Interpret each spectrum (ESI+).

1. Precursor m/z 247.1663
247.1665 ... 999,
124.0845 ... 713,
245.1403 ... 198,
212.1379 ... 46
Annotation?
Ion formula probably C12H19N6+. A better scan would help confirm this. Observed at 487 s.

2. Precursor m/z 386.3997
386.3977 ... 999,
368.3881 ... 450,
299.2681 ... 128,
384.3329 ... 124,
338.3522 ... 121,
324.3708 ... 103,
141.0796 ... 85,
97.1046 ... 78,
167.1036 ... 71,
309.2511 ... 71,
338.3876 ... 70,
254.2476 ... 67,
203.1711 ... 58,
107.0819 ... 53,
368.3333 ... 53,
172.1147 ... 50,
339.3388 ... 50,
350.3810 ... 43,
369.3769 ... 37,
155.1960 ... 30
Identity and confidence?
Ion formula probably C24H52NO2+. Observed at 476 s.

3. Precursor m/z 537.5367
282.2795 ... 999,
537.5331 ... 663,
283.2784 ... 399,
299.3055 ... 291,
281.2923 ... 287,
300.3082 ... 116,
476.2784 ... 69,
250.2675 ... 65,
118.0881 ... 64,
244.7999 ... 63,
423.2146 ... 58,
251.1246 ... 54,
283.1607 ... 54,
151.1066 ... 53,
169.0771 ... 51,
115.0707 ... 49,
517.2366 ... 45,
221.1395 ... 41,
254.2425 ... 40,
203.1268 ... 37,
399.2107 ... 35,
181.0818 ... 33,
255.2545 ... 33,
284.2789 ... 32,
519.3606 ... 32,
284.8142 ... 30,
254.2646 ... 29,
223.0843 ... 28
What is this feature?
Tentatively N-[2-(hexadecanoylamino)ethyl]hexadecanamide, CCCCCCCCCCCCCCCC(=O)NCCNC(=O)CCCCCCCCCCCCCCC or a related isomer (C34H68N2O2, [M+H]+). A better scan would help confirm this. (p = 0.70). Observed at 503 s.
Fragment ions: 281.2923 = C18H37N2+ | 282.2795 = C18H36NO+ | 299.3055 = C18H39N2O+ | 537.5331 = precursor
Candidates for C34H68N2O2 [M+H]+, with the chance of each: 70% N-[2-(hexadecanoylamino)ethyl]hexadecanamide, CCCCCCCCCCCCCCCC(=O)NCCNC(=O)CCCCCCCCCCCCCCC | 30% something else

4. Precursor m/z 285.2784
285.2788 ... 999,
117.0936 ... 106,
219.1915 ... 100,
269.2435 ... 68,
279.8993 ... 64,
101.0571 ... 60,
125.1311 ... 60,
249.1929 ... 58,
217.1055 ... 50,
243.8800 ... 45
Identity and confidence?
Ion formula probably C18H37O2+. Observed at 494 s.

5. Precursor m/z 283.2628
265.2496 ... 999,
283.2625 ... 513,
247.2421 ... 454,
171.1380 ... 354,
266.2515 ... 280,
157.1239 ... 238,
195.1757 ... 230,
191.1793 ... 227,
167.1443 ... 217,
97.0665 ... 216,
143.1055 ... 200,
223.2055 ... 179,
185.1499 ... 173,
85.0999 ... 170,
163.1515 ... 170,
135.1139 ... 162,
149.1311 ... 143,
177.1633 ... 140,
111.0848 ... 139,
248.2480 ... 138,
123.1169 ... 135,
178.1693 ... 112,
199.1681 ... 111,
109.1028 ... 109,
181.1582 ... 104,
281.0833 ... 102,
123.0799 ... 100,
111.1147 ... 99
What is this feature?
Composition C18H35O2+; not identified further. A better scan would help confirm this. Observed at 466 s.

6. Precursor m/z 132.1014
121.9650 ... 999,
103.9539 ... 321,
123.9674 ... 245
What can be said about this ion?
Ion formula probably C6H14NO2+. A better scan would help confirm this. Some main peaks are unassigned, so the spectrum may be mixed. Observed at 499 s.

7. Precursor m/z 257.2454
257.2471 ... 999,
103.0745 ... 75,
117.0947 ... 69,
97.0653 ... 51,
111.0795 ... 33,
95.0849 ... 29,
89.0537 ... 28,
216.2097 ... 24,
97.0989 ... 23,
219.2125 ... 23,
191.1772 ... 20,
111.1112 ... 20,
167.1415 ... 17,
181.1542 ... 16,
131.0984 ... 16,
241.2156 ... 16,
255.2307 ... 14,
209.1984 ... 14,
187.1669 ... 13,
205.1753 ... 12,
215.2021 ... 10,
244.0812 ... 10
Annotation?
Likely formula C16H32O2 ([M+H]+, ion C16H33O2+). Observed at 458 s.

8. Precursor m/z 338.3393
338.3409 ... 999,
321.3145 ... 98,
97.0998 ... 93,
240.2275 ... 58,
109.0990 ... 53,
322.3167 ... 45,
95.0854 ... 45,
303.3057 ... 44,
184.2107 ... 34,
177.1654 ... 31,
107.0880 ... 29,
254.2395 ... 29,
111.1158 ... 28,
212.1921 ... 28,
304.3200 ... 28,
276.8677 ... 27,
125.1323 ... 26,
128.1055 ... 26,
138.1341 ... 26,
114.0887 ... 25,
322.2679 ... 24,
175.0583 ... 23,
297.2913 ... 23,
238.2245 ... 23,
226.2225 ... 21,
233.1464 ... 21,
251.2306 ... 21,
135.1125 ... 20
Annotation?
Probably FA 22:1 amide, C22H43NO, as [M+H]+. Observed at 507 s.

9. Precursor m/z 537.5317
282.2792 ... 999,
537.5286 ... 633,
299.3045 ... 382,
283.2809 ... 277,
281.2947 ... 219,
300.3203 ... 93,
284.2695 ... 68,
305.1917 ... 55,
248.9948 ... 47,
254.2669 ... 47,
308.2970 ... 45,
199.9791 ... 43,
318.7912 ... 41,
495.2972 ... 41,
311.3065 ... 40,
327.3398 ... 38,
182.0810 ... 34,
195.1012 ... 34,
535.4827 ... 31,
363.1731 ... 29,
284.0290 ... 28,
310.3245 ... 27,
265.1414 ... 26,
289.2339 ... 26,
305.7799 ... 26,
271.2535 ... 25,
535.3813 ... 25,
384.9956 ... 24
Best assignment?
Formula candidates: C34H69N2O2+ 0.16. Observed at 506 s.

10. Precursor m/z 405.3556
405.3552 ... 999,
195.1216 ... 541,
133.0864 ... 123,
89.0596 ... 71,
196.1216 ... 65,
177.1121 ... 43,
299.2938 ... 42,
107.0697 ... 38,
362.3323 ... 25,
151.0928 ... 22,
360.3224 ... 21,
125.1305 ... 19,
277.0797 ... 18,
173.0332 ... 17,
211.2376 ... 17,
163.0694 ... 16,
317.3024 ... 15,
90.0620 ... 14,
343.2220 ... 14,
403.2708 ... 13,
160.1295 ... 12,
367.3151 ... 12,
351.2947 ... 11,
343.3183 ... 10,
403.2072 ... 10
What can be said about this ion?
Tentatively 2-[2-[2-(2-pentadecoxyethoxy)ethoxy]ethoxy]ethanol, CCCCCCCCCCCCCCCOCCOCCOCCOCCO or a related isomer (C23H48O5, [M+H]+). Likely class: Organooxygen compounds. (p = 0.64). Observed at 465 s.
Fragment ions: 107.0697 = C4H11O3+ | 195.1216 = C8H19O5+ | 299.2938 = C19H39O2+ | 405.3552 = precursor
Candidates for C23H48O5 [M+H]+, with the chance of each: 64% 2-[2-[2-(2-pentadecoxyethoxy)ethoxy]ethoxy]ethanol, CCCCCCCCCCCCCCCOCCOCCOCCOCCO | 36% something else

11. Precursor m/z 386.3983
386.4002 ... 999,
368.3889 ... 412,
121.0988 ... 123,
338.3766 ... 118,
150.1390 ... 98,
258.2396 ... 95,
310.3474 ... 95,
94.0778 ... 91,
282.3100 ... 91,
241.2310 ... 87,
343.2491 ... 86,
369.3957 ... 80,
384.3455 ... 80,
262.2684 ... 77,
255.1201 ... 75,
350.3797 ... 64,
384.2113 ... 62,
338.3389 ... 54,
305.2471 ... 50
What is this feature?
Ion formula probably C24H52NO2+. (p = 0.86). Observed at 476 s.
Fragment ions: 310.3474 = C21H44N+ loss of C3H8O2 | 338.3389 = C22H44NO+ loss of C2H8O | 338.3766 = C23H48N+ loss of CH4O2 | 350.3797 = C24H48N+ loss of 2 H2O | 368.3889 = C24H50NO+ loss of H2O | 386.4002 = precursor

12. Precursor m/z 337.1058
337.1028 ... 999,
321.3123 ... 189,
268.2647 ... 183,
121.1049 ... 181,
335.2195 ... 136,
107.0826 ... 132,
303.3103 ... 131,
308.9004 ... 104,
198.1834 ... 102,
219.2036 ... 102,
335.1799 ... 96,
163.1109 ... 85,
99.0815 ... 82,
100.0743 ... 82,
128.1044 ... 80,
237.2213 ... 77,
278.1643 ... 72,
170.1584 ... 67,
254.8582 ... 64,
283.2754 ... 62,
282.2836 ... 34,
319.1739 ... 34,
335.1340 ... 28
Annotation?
Ion formula probably C18H18NaO5+. A better scan would help confirm this. Observed at 504 s.

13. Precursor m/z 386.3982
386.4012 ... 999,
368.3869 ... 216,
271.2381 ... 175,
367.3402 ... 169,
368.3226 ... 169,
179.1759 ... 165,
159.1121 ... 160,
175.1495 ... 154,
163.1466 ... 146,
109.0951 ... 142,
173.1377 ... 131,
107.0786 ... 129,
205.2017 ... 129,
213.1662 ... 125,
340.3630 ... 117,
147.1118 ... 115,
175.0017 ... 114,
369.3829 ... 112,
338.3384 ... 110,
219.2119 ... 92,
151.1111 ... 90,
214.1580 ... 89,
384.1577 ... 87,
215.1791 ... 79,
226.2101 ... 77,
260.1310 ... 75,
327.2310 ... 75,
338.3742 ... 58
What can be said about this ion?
Ion formula probably C24H52NO2+. Observed at 480 s.

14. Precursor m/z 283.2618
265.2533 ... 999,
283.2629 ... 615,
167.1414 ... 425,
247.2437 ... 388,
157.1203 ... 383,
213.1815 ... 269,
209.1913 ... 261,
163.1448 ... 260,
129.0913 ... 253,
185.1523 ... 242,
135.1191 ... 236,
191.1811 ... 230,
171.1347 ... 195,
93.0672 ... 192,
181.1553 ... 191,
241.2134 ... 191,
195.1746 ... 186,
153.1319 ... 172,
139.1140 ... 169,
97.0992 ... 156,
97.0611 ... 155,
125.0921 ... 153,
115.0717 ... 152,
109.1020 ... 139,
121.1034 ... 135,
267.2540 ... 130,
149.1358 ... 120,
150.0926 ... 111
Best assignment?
Composition C18H35O2+; not identified further. Some main peaks are unassigned, so the spectrum may be mixed. Observed at 468 s.

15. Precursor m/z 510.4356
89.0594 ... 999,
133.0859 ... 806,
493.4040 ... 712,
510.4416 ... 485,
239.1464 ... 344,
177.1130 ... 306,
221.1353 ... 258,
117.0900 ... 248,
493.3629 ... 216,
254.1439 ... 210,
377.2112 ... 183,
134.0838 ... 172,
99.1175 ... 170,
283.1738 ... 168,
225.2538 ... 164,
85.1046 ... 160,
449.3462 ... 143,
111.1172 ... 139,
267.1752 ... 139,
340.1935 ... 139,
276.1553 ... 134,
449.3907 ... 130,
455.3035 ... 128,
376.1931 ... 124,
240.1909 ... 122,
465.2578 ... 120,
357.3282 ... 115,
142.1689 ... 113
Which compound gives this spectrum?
Ion formula probably C27H60NO7+. Observed at 464 s.

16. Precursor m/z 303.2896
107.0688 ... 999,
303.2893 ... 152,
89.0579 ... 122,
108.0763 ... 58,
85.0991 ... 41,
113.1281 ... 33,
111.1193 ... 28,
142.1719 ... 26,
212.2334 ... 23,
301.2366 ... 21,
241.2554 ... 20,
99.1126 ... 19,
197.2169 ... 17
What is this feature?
Likely formula C18H38O3 ([M+H]+, ion C18H39O3+). A better scan would help confirm this. (p = 0.87). Observed at 446 s.
Fragment ions: 107.0688 = C4H11O3+ | 303.2893 = precursor
Candidates for C18H38O3 [M+H]+, with the chance of each: 41% 2-(2-tetradecoxyethoxy)ethanol, CCCCCCCCCCCCCCOCCOCCO | 59% something else

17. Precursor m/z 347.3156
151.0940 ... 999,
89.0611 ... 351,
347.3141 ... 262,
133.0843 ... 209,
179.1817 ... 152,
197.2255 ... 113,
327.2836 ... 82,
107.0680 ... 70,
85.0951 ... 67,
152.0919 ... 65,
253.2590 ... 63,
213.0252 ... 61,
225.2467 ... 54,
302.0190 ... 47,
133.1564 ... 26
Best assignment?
Composition C20H43O4+; not identified further. A better scan would help confirm this. Some main peaks are unassigned, so the spectrum may be mixed. Observed at 447 s.

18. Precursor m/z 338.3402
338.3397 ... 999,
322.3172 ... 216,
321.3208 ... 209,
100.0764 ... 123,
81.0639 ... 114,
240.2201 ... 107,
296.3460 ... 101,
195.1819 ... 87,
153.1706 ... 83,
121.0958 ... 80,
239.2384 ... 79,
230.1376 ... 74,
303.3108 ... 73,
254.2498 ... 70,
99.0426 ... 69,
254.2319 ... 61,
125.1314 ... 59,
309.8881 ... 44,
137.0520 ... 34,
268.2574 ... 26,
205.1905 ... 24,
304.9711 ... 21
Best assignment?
Composition C22H44NO+; not identified further. A better scan would help confirm this. Observed at 509 s.

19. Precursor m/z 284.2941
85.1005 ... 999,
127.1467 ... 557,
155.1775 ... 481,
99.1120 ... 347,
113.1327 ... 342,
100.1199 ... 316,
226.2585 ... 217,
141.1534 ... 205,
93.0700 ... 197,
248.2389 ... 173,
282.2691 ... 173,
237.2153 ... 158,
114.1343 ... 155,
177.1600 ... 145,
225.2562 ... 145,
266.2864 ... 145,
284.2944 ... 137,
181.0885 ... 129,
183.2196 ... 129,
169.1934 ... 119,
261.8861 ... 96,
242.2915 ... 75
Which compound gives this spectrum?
Composition C18H38NO+; not identified further. A better scan would help confirm this. Observed at 483 s.

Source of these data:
Organism or sample type: Homo sapiens
Instrument: maXis
Preparation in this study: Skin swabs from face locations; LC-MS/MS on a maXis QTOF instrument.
This injection: treatment: Colgate facial cleanser; time: day 14, 84 hours after use; material: facial skin swab
Title: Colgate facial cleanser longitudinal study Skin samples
